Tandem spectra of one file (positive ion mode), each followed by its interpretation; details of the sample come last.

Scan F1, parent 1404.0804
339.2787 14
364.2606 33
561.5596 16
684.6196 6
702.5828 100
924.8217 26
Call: The ion is C78H153N2O14P2+. Another ion of the same compound would help confirm this. Some main peaks are unassigned, so the spectrum may be mixed. Retention 57.8 min.

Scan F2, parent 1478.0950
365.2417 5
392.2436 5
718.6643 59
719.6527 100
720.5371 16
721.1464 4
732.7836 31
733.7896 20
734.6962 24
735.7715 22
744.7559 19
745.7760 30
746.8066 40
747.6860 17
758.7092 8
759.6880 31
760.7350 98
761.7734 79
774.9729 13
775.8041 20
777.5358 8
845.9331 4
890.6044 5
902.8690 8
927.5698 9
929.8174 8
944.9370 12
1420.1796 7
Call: Tentative composition C82H156N2NaO14P2+. Another ion of the same compound would help confirm this. Some main peaks are unassigned, so the spectrum may be mixed. Retention 57.8 min.

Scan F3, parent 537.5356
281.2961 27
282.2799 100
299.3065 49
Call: Fragments: 299.3065 C18H39N2O+, 282.2799 C18H36NO+, 281.2961 C18H37N2+. Likely N-[2-(hexadecanoylamino)ethyl]hexadecanamide, CCCCCCCCCCCCCCCC(=O)NCCNC(=O)CCCCCCCCCCCCCCC or a close isomer (C34H68N2O2, [M+H]+). Class: Fatty Acyls. Retention 57.3 min.
Structure candidates for C34H68N2O2 [M+H]+, most likely first: N-[2-(hexadecanoylamino)ethyl]hexadecanamide, CCCCCCCCCCCCCCCC(=O)NCCNC(=O)CCCCCCCCCCCCCCC: 0.73; 2-hexyl-N-[2-(2-hexyldecanoylamino)ethyl]decanamide, CCCCCCCCC(CCCCCC)C(=O)NCCNC(=O)C(CCCCCC)CCCCCCCC: 0.04; not listed: 0.23

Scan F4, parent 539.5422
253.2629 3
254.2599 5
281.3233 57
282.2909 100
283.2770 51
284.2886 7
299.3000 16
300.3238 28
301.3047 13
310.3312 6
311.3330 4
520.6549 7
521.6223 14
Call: Tentative composition C34H69N2O2+. The selected precursor is its M+2 isotope peak. Retention 57.5 min.

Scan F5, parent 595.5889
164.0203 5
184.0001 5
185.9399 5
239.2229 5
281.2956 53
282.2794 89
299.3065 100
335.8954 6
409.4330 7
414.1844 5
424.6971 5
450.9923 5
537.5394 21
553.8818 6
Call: Formula candidates: C36H75N4O2+ (score 0.30, explains 53%). Retention 57.4 min.

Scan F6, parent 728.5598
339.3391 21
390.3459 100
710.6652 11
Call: Tentative composition C41H79NO7P+. A better scan would help confirm this. Retention 58.0 min.

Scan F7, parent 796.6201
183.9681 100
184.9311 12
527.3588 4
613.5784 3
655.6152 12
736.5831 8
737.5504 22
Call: Fragment formulas: 737.5504 C43H78O7P+, 655.6152 C41H84O3P+. Tentative composition C46H87NO7P+. Some main peaks are unassigned, so the spectrum may be mixed. Retention 58.0 min.

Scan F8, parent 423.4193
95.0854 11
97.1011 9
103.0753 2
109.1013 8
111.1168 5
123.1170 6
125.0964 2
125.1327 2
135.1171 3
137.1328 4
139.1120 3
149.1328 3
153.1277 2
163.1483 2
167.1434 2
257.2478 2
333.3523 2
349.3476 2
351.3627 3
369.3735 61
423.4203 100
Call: Formula candidates: C28H55O2+ (score 0.89, explains 100%). Under C28H55O2+: fragment formulas: 369.3735 C24H49O2+, 123.1170 C9H15+, 111.1168 C8H15+, 109.1013 C8H13+, 97.1011 C7H13+, 95.0854 C7H11+. Retention 58.0 min.

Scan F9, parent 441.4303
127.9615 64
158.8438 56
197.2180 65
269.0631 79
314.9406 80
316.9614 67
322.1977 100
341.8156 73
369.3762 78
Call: Tentative composition C28H57O3+. Another ion of the same compound would help confirm this. Retention 58.0 min.

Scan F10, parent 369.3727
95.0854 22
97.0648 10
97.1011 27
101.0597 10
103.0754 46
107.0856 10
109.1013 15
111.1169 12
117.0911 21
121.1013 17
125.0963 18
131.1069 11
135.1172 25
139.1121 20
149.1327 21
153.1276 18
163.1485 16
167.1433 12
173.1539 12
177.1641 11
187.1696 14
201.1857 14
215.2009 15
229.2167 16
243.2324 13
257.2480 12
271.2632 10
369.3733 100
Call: Fragments: 149.1327 C11H17+, 135.1172 C10H15+, 117.0911 C6H13O2+, 103.0754 C5H11O2+, 97.1011 C7H13+, 95.0854 C7H11+. Tentative composition C24H49O2+. Class: Fatty Acyls. Retention 58.0 min.

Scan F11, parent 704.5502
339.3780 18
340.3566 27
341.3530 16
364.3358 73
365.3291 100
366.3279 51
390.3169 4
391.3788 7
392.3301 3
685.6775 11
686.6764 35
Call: A weak lead: PE O-34:2, C39H76NO7P, [M+H]+. The selected precursor is its M+2 isotope peak. Retention 57.7 min.

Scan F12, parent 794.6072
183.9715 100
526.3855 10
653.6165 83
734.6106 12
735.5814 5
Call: Tentative composition C46H85NO7P+. Some main peaks are unassigned, so the spectrum may be mixed. Retention 57.9 min.

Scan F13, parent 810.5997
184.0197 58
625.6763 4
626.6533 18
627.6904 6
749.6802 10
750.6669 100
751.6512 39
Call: Tentative composition C46H85NO8P+. Some main peaks are unassigned, so the spectrum may be mixed. Retention 57.3 min.

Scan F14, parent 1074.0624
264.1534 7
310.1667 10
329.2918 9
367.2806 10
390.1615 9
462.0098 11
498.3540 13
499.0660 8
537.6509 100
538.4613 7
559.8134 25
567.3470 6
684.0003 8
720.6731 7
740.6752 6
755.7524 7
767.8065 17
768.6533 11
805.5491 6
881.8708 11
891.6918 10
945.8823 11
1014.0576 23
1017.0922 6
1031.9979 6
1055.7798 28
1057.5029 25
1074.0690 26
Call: The ion is C68H137N4O4+. Another ion of the same compound would help confirm this. Some main peaks are unassigned, so the spectrum may be mixed. Retention 57.6 min.

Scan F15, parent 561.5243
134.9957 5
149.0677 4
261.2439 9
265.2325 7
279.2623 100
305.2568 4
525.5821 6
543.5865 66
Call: Tentative composition C37H69O3+. A better scan would help confirm this. Some main peaks are unassigned, so the spectrum may be mixed. Retention 57.8 min.

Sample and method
Organism or sample type: Homo sapiens
MS platform: LTQ Orbitrap Velos
Study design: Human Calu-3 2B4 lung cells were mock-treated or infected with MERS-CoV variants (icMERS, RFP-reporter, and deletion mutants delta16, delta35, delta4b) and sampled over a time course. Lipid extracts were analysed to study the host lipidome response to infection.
Sample: material: Calu-3 2B4 cells; treatment: MERS-CoV delta16 mutant infection; method: lipidomics, positive mode; time: 24 hours
Study: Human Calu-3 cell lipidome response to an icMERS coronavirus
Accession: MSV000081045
